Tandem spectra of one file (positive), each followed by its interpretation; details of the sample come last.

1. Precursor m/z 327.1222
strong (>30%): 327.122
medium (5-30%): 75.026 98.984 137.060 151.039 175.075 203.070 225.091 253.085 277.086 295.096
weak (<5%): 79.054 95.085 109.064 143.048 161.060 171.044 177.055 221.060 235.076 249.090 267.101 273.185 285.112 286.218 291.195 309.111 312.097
Likely formula C19H18O5 ([M+H]+, ion C19H19O5+). Retention time: 9.8 min.
Fragment ions: 79.054 C6H7+; 95.085 C7H11+; 109.064 C7H9O+; 137.060 C8H9O2+; 143.048 C10H7O+; 151.039 C8H7O3+; 161.060 C10H9O2+; 171.044 C11H7O2+; 175.075 C11H11O2+; 177.055 C10H9O3+; 203.070 C12H11O3+; 221.060 C15H9O2+; 225.091 C15H13O2+; 235.076 C16H11O2+ (loss of C3H8O3); 249.090 C17H13O2+ (loss of C2H6O3); 253.085 C16H13O3+ (loss of C3H6O2); 267.101 C17H15O3+ (loss of C2H4O2); 277.086 C18H13O3+ (loss of CH6O2); 285.112 C17H17O4+ (loss of C2H2O); 295.096 C18H15O4+ (loss of CH4O); 309.111 C19H17O4+ (loss of H2O); 327.122 C19H19O5+ precursor

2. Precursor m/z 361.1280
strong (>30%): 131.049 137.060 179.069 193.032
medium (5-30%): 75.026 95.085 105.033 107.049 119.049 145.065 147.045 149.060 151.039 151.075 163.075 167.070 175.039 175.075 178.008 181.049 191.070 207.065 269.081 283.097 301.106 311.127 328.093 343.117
Likely formula C19H20O7 ([M+H]+, ion C19H21O7+). Retention time: 9.8 min.
Fragment ions: 95.085 C7H11+; 105.033 C7H5O+; 107.049 C7H7O+; 119.049 C8H7O+; 131.049 C9H7O+; 137.060 C8H9O2+; 145.065 C10H9O+; 147.045 C9H7O2+; 149.060 C9H9O2+; 151.039 C8H7O3+; 151.075 C9H11O2+; 163.075 C10H11O2+; 167.070 C9H11O3+; 175.039 C10H7O3+; 175.075 C11H11O2+; 179.069 C10H11O3+; 181.049 C9H9O4+; 191.070 C11H11O3+; 207.065 C11H11O4+; 269.081 C16H13O4+ (loss of C3H8O3); 283.097 C17H15O4+ (loss of C2H6O3); 301.106 C17H17O5+ (loss of C2H4O2); 343.117 C19H19O6+ (loss of H2O)

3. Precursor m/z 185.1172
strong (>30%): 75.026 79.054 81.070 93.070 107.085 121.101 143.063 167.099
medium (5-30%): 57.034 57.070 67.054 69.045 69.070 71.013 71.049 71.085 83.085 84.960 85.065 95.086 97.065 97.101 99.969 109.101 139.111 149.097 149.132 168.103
Likely formula C10H16O3 ([M+H]+, ion C10H17O3+). Retention time: 9.8 min.
Fragment ions: 57.034 C3H5O+; 57.070 C4H9+; 67.054 C5H7+; 69.070 C5H9+; 71.013 C3H3O2+; 71.049 C4H7O+; 71.085 C5H11+; 79.054 C6H7+; 81.070 C6H9+; 83.085 C6H11+; 85.065 C5H9O+; 93.070 C7H9+ (loss of C3H8O3); 95.086 C7H11+ (loss of C3H6O3); 97.065 C6H9O+ (loss of C4H8O2); 97.101 C7H13+ (loss of C3H4O3); 107.085 C8H11+ (loss of C2H6O3); 109.101 C8H13+ (loss of C2H4O3); 121.101 C9H13+ (loss of CH2O2 + H2O); 139.111 C9H15O+ (loss of CH2O2); 149.097 C10H13O+ (loss of 2 H2O)

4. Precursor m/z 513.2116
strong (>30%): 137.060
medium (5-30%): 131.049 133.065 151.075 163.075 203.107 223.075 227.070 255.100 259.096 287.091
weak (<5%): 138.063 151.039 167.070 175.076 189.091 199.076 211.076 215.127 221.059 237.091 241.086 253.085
Likely formula C28H32O9 ([M+H]+, ion C28H33O9+). Retention time: 9.8 min.
Fragment ions: 131.049 C9H7O+; 133.065 C9H9O+; 137.060 C8H9O2+; 151.075 C9H11O2+; 163.075 C10H11O2+; 203.107 C13H15O2+; 221.059 C15H9O2+; 223.075 C15H11O2+; 227.070 C14H11O3+; 253.085 C16H13O3+; 255.100 C16H15O3+; 259.096 C15H15O4+; 287.091 C16H15O5+

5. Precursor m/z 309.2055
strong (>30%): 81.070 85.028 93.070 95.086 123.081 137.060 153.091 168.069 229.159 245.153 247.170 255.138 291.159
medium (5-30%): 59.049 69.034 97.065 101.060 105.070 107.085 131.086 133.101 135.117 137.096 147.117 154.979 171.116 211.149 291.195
Tentative composition C18H29O4+. Retention time: 9.8 min.
Fragment ions: 59.049 C3H7O+; 69.034 C4H5O+; 81.070 C6H9+; 85.028 C4H5O2+; 93.070 C7H9+; 95.086 C7H11+; 97.065 C6H9O+; 101.060 C5H9O2+; 105.070 C8H9+; 107.085 C8H11+; 123.081 C8H11O+; 131.086 C10H11+; 133.101 C10H13+; 135.117 C10H15+; 137.060 C8H9O2+; 137.096 C9H13O+; 147.117 C11H15+; 153.091 C9H13O2+; 211.149 C16H19+ (loss of C2H10O4); 229.159 C16H21O+ (loss of C2H8O3); 245.153 C16H21O2+ (loss of C2H8O2); 247.170 C16H23O2+ (loss of C2H6O2); 291.195 C18H27O3+ (loss of H2O)

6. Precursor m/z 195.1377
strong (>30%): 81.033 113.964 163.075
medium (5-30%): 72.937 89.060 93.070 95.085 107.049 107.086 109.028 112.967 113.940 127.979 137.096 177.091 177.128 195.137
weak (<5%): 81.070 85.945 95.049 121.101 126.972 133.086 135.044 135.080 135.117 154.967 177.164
Likely formula C12H18O2 ([M+H]+, ion C12H19O2+). Some main peaks are unassigned, so the spectrum may be mixed. Retention time: 9.8 min.

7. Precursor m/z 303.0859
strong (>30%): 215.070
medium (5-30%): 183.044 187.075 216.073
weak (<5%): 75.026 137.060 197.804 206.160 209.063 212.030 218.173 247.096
Tentatively COc1cc(C=O)cc(-c2cc(C=O)cc(OC)c2O)c1O (C16H14O6, [M+H]+). Likely class: Phenols. Retention time: 9.8 min.
Fragment ions: 137.060 C8H9O2+; 183.044 C12H7O2+; 187.075 C12H11O2+; 215.070 C13H11O3+ (loss of C3H4O3)
Chance of each structure for C16H14O6 [M+H]+: COc1cc(C=O)cc(-c2cc(C=O)cc(OC)c2O)c1O, p=0.68; not listed, p=0.32

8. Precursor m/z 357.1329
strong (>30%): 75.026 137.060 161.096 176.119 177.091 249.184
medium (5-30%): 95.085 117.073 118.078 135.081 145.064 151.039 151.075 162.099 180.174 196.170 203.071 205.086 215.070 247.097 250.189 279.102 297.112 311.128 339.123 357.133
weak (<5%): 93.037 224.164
Likely formula C20H20O6 ([M+H]+, ion C20H21O6+). Retention time: 9.8 min.
Fragment ions: 95.085 C7H11+; 135.081 C9H11O+; 137.060 C8H9O2+; 145.064 C10H9O+; 151.039 C8H7O3+; 151.075 C9H11O2+; 161.096 C11H13O+; 177.091 C11H13O2+; 203.071 C12H11O3+; 205.086 C12H13O3+; 215.070 C13H11O3+; 247.097 C14H15O4+; 279.102 C18H15O3+ (loss of C2H6O3); 297.112 C18H17O4+ (loss of C2H4O2); 311.128 C19H19O4+ (loss of CH2O2); 339.123 C20H19O5+ (loss of H2O); 357.133 C20H21O6+ precursor
Chance of each structure for C20H20O6 [M+H]+: Conidendrin, COc1cc(C2c3cc(O)c(OC)cc3CC3C(=O)OCC32)ccc1O, p=0.10; Pluviatilol, COc1cc(C2OCC3C(c4ccc5c(c4)OCO5)OCC23)ccc1O, p=0.04; not listed, p=0.86

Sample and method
The study covers: Bacteria, Fungi
MS platform: Q Exactive Plus
Preparation in this study: Wood shavings (20 mg) extracted in 50/50 methanol/water overnight; swabs extracted in ethanol; dried and reconstituted in 5% acetonitrile/water with 0.1% formic acid; reverse phase LC-MS/MS on Q Exactive Plus.
Study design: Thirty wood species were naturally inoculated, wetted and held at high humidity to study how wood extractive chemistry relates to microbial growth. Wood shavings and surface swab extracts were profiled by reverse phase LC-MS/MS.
This injection: extract: 50% methanol soak; method: reverse phase LC-MS/MS, Q Exactive Plus; material: wood shavings extract
Project: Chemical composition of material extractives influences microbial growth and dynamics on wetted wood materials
